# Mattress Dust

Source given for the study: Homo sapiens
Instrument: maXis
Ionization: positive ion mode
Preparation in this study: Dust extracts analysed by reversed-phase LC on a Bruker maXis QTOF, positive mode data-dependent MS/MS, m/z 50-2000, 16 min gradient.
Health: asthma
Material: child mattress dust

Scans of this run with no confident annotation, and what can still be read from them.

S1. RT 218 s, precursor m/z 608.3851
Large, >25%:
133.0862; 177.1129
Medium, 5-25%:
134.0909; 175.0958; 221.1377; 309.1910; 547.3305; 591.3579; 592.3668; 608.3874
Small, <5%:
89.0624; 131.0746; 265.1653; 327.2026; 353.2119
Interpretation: [M+NH4]+ of C26H54O14, probably HO-PEG13-OH, OCCOCCOCCOCCOCCOCCOCCOCCOCCOCCOCCOCCOCCO. Class: Organooxygen compounds. (p = 0.89).
Fragment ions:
175.0958: C8H15O4+
221.1377: C10H21O5+
309.1910: C14H29O7+
547.3305: C24H51O13+ (C2H7NO lost)
591.3579: C26H55O14+ (NH3 lost)
608.3874: C26H58NO14+ (precursor)
Possible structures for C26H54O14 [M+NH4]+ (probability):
0.89 HO-PEG13-OH, OCCOCCOCCOCCOCCOCCOCCOCCOCCOCCOCCOCCOCCO
0.11 something else

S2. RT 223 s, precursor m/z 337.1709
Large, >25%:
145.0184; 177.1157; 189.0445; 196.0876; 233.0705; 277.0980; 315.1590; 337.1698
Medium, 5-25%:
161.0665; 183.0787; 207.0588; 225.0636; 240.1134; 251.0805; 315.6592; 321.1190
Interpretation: Likely calcium adduct ion: CaC17H29O4+. (p = 0.61)

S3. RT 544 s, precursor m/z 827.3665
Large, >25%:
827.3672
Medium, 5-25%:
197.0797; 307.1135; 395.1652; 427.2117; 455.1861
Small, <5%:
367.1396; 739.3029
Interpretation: Ion formula probably C38H60NaO18+. (p = 0.80)

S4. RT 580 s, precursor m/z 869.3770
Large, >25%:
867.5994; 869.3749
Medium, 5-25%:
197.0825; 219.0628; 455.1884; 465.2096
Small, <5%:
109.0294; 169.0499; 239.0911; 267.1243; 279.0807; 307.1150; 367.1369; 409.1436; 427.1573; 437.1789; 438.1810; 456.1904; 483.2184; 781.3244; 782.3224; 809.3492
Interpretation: The ion is C40H62NaO19+.

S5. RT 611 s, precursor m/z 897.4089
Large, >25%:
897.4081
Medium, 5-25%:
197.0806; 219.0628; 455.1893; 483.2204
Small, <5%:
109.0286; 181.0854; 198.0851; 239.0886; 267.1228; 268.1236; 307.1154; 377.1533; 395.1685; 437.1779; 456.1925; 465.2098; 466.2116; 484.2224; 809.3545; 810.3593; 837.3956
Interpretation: Ion C42H66NaO19+, likely [M+Na]+ of C42H66O19; structure open. (p = 0.88).
Fragment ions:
109.0286: C6H5O2+
897.4081: C42H66NaO19+ (precursor)
Possible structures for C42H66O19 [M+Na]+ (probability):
0.10 CC(=O)OC1C(OC(=O)C(C)C)C(COC(=O)C(C)C)OC1(COC(=O)C(C)C)OC1OC(COC(=O)C(C)C)C(OC(=O)C(C)C)C(OC(=O)C(C)C)C1OC(=O)C(C)C
0.09 CC(=O)OCC1OC(OC2OC(COC(=O)C(C)C)C(OC(=O)C(C)C)C(OC(=O)C(C)C)C2OC(=O)C(C)C)C(OC(=O)C(C)C)C(OC(=O)C(C)C)C1OC(=O)C(C)C
0.08 CC(=O)OC1C(COC(=O)C(C)C)OC(OC2OC(COC(=O)C(C)C)C(OC(=O)C(C)C)C(OC(=O)C(C)C)C2OC(=O)C(C)C)C(OC(=O)C(C)C)C1OC(=O)C(C)C
0.73 something else

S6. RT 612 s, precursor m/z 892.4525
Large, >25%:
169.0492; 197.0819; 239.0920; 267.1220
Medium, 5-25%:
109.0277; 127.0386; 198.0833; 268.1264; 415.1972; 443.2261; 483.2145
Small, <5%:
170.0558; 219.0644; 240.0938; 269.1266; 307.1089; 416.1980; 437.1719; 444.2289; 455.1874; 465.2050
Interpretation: Ion C42H70NO19+, likely [M+NH4]+ of C42H66O19; structure open. Class: Organooxygen compounds. (p = 0.86).
Fragment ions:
109.0277: C6H5O2+
127.0386: C6H7O3+
169.0492: C8H9O4+
197.0819: C10H13O4+
239.0920: C12H15O5+
267.1220: C14H19O5+
415.1972: C20H31O9+
Possible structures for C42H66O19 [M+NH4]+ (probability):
0.18 CC(=O)OC1C(OC(=O)C(C)C)C(COC(=O)C(C)C)OC1(COC(=O)C(C)C)OC1OC(COC(=O)C(C)C)C(OC(=O)C(C)C)C(OC(=O)C(C)C)C1OC(=O)C(C)C
0.07 CC(=O)OCC1OC(OC2OC(COC(=O)C(C)C)C(OC(=O)C(C)C)C(OC(=O)C(C)C)C2OC(=O)C(C)C)C(OC(=O)C(C)C)C(OC(=O)C(C)C)C1OC(=O)C(C)C
0.03 CC(=O)OC1C(COC(=O)C(C)C)OC(OC2OC(COC(=O)C(C)C)C(OC(=O)C(C)C)C(OC(=O)C(C)C)C2OC(=O)C(C)C)C(OC(=O)C(C)C)C1OC(=O)C(C)C
0.72 something else

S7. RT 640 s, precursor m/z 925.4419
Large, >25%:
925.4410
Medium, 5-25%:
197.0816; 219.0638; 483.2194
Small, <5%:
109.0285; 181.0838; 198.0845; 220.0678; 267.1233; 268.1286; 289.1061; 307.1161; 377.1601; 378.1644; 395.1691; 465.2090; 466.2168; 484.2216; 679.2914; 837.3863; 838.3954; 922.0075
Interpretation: Tentatively CC(C)C(=O)OCC1OC(OC2C(COC(=O)C(C)C)OC(OC(=O)C(C)C)C(OC(=O)C(C)C)C2OC(=O)C(C)C)C(OC(=O)C(C)C)C(OC(=O)C(C)C)C1OC(=O)C(C)C or a related isomer (C44H70O19, [M+Na]+). (p = 0.51).
Fragment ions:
109.0285: C6H5O2+
197.0816: C10H13O4+
925.4410: C44H70NaO19+ (precursor)
Possible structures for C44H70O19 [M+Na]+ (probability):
0.24 CC(C)C(=O)OCC1OC(OC2(COC(=O)C(C)C)OC(COC(=O)C(C)C)C(OC(=O)C(C)C)C2OC(=O)C(C)C)C(OC(=O)C(C)C)C(OC(=O)C(C)C)C1OC(=O)C(C)C
0.11 CCCC(=O)OCC1OC(OC2C(COC(=O)CCC)OC(COC(=O)CCC)(OC(=O)CCC)C2OC(=O)CCC)C(OC(=O)CCC)C(OC(=O)CCC)C1OC(=O)CCC
0.08 CC(C)C(=O)OCC1OC(OC2C(COC(=O)C(C)C)OC(OC(=O)C(C)C)C(OC(=O)C(C)C)C2OC(=O)C(C)C)C(OC(=O)C(C)C)C(OC(=O)C(C)C)C1OC(=O)C(C)C
0.07 CC(C)C(=O)OCC1OC(OC2OC(COC(=O)C(C)C)C(OC(=O)C(C)C)C(OC(=O)C(C)C)C2OC(=O)C(C)C)C(OC(=O)C(C)C)C(OC(=O)C(C)C)C1OC(=O)C(C)C
0.07 CCCC(=O)OCC1OC(OC2(COC(=O)CCC)OC(COC(=O)CCC)C(OC(=O)CCC)C2OC(=O)CCC)C(OC(=O)CCC)C(OC(=O)CCC)C1OC(=O)CCC
0.43 something else

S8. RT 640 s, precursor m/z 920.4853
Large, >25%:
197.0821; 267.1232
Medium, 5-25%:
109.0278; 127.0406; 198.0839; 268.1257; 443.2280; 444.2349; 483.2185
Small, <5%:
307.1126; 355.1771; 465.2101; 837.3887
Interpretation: Tentatively CC(C)C(=O)OCC1OC(OC2C(COC(=O)C(C)C)OC(OC(=O)C(C)C)C(OC(=O)C(C)C)C2OC(=O)C(C)C)C(OC(=O)C(C)C)C(OC(=O)C(C)C)C1OC(=O)C(C)C or a related isomer (C44H70O19, [M+NH4]+). (p = 0.51).
Fragment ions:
109.0278: C6H5O2+
127.0406: C6H7O3+
197.0821: C10H13O4+
267.1232: C14H19O5+
443.2280: C22H35O9+
Possible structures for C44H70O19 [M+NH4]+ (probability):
0.15 CC(C)C(=O)OCC1OC(OC2(COC(=O)C(C)C)OC(COC(=O)C(C)C)C(OC(=O)C(C)C)C2OC(=O)C(C)C)C(OC(=O)C(C)C)C(OC(=O)C(C)C)C1OC(=O)C(C)C
0.08 CC(C)C(=O)OCC1OC(OC2C(COC(=O)C(C)C)OC(OC(=O)C(C)C)C(OC(=O)C(C)C)C2OC(=O)C(C)C)C(OC(=O)C(C)C)C(OC(=O)C(C)C)C1OC(=O)C(C)C
0.08 CCCC(=O)OCC1OC(OC2C(COC(=O)CCC)OC(COC(=O)CCC)(OC(=O)CCC)C2OC(=O)CCC)C(OC(=O)CCC)C(OC(=O)CCC)C1OC(=O)CCC
0.07 CC(C)C(=O)OCC1OC(OC2OC(COC(=O)C(C)C)C(OC(=O)C(C)C)C(OC(=O)C(C)C)C2OC(=O)C(C)C)C(OC(=O)C(C)C)C(OC(=O)C(C)C)C1OC(=O)C(C)C
0.06 CCCC(=O)OCC1OC(OC2(COC(=O)CCC)OC(COC(=O)CCC)C(OC(=O)CCC)C2OC(=O)CCC)C(OC(=O)CCC)C(OC(=O)CCC)C1OC(=O)CCC
0.56 something else
